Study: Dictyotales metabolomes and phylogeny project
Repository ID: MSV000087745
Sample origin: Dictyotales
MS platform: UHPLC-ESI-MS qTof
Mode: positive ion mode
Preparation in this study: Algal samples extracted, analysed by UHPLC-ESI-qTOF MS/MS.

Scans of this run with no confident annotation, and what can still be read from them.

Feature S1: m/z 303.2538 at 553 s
55.0541 16 C4H7+
57.0698 100 C4H9+
58.0661 18
71.0850 17 C5H11+
75.0434 13 C3H7O2+
81.0702 16 C6H9+
83.0874 14
85.1015 53 C6H13+
95.0856 89 C7H11+
97.0284 9 C5H5O2+
97.1024 23
99.0825 9
103.0765 9
105.0681 9
107.0859 8 C8H11+
109.1016 75 C8H13+
111.1184 36
123.0795 13 C8H11O+
123.1163 31 C9H15+
137.1340 13
147.1142 9
193.1898 10
210.0718 9
211.2054 50 C14H27O+
217.1608 10
229.2165 9 C14H29O2+
247.2384 9
256.0850 10
269.0732 9
285.2431 38 C17H33O3+
286.1452 9
286.1588 8
286.2507 12
286.2618 27
286.2906 9
301.2986 17
ID: Likely the lipid MG 14:0 (C17H34O4, [M+H]+).

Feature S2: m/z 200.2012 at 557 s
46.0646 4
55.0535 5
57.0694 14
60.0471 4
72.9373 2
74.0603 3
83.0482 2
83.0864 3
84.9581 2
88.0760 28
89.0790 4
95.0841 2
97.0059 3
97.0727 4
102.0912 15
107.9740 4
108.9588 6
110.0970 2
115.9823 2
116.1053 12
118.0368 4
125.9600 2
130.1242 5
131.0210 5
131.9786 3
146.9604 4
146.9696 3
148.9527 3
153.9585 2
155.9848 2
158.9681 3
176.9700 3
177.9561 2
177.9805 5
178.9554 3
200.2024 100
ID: Candidate ion formulas, none certain: C12H26NO+ 0.31. By mass alone: 88.0760 C4H10NO+, 83.0864 C6H11+, 74.0603 C3H8NO+, 57.0694 C4H9+, 55.0535 C4H7+, 46.0646 C2H8N+.

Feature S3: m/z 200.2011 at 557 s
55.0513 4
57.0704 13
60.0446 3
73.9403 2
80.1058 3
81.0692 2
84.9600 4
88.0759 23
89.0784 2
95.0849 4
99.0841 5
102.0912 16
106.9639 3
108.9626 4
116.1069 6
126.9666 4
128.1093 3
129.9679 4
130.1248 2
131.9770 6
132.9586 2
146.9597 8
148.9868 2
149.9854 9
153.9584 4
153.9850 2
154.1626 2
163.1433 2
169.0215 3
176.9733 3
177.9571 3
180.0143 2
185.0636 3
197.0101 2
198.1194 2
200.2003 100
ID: Likely formula C12H25NO ([M+H]+, ion C12H26NO+).

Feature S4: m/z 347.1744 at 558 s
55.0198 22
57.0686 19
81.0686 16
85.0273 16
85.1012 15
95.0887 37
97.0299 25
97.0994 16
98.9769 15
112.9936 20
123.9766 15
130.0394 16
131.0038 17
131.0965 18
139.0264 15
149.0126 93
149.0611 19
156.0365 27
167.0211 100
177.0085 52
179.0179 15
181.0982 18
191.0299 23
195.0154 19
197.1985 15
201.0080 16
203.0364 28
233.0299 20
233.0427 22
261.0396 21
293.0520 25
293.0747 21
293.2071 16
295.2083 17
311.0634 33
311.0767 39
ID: By mass alone: 130.0394 C7H4N3+, 85.1012 C6H13+.

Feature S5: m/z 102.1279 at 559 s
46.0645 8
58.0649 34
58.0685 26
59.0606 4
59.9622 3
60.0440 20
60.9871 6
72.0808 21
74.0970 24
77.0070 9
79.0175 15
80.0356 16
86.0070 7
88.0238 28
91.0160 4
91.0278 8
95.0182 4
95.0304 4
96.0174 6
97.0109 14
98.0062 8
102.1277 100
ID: Likely formula C6H15N ([M+H]+, ion C6H16N+).

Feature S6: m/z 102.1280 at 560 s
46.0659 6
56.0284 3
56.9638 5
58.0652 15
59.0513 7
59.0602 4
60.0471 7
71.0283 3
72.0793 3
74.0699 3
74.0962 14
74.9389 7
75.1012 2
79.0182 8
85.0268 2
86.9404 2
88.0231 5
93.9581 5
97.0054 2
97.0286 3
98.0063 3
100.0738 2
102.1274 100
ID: Composition C6H16N+; not identified further. A better scan would help confirm this.

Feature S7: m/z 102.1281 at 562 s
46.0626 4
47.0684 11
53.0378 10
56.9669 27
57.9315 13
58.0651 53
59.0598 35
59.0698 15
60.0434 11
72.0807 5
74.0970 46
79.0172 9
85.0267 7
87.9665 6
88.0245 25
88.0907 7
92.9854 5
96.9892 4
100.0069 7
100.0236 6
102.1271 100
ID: Likely Triethylamine, CCN(CC)CC (C6H15N, [M+H]+).

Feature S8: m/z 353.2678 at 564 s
57.0700 19 C4H9+
69.0698 18 C5H9+
79.0549 23 C6H7+
81.0690 58 C6H9+
85.0634 16
91.0546 38 C7H7+
93.0703 67 C7H9+
95.0853 59 C7H11+
99.0791 19
105.0704 56 C8H9+
107.0858 45 C8H11+
109.1011 26 C8H13+
121.1017 53 C9H13+
129.0869 15
131.0855 30 C10H11+
133.1026 24
135.1162 39 C10H15+
135.1252 28
137.1349 19
147.1163 24 C11H15+
148.1190 19
149.1332 31 C11H17+
161.1335 22
163.1164 24
163.1492 43
173.1329 37 C13H17+
177.1636 36 C13H21+
178.1859 16
195.1471 17
233.2240 34
243.2159 62
244.2117 38
261.2204 100 C18H29O+
269.9413 15
280.2430 15
353.2643 23 C21H37O4+ precursor
ID: Likely formula C21H36O4 ([M+H]+, ion C21H37O4+).

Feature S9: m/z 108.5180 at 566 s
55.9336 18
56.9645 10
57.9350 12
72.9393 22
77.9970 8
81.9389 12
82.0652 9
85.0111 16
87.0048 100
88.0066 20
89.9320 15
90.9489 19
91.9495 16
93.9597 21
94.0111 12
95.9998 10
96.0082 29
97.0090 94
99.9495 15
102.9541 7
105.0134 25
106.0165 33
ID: Not annotated.

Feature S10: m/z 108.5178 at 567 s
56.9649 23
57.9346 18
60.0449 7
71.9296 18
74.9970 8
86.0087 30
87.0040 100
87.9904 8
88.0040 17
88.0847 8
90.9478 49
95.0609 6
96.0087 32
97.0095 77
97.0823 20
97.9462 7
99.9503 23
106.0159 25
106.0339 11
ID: No annotation.

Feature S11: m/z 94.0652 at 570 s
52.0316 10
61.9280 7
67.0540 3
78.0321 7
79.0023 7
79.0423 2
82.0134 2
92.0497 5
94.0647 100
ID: Likely formula C6H7N ([M+H]+, ion C6H8N+).

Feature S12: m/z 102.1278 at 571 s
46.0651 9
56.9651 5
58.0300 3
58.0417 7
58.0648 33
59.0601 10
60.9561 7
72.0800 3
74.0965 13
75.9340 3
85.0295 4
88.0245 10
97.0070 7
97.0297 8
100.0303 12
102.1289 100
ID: [M+H]+ of C6H15N; best candidate, uncertain: Triethylamine, CCN(CC)CC.

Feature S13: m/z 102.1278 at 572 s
46.0640 18
56.9618 5
58.0652 96 C3H8N+
59.0598 14
72.0805 5 C4H10N+
74.0938 4
79.0183 13
88.0229 12
95.0182 5
96.0202 8
97.0061 9
97.0305 15
98.0068 5
99.9481 5
102.1281 100 C6H16N+ precursor
ID: [M+H]+ of C6H15N; best candidate, uncertain: Triethylamine, CCN(CC)CC. Class: Organonitrogen compounds.
Chance of each structure for C6H15N [M+H]+: Triethylamine, CCN(CC)CC (65%) | none of these (35%)

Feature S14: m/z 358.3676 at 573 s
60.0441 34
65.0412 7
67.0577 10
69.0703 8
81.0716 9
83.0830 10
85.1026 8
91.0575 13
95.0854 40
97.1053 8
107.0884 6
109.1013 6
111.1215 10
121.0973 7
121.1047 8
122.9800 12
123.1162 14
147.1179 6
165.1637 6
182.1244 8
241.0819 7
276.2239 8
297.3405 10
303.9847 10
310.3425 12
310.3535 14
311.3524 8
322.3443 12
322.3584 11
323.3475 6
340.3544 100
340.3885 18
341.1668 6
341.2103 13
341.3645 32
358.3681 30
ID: Ion formula probably C22H48NO2+.

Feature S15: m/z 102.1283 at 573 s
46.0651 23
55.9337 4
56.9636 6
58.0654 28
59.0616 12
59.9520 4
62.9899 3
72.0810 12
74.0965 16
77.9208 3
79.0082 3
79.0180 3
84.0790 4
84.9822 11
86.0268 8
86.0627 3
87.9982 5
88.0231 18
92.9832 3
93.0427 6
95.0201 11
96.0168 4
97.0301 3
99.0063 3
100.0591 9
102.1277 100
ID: Precursor loses C2H4 to 74.0965, C4H8 to 46.0651. By mass alone: 74.0965 C4H12N+, 72.0810 C4H10N+, 58.0654 C3H8N+, 46.0651 C2H8N+.

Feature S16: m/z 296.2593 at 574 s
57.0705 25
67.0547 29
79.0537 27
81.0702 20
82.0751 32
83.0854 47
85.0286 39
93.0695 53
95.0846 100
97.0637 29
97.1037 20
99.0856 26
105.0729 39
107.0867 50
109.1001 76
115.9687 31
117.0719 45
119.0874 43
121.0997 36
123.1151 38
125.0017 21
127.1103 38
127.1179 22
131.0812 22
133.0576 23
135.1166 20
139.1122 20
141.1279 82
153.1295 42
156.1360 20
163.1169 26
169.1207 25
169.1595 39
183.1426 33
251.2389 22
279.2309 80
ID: Ion formula probably C18H34NO2+.
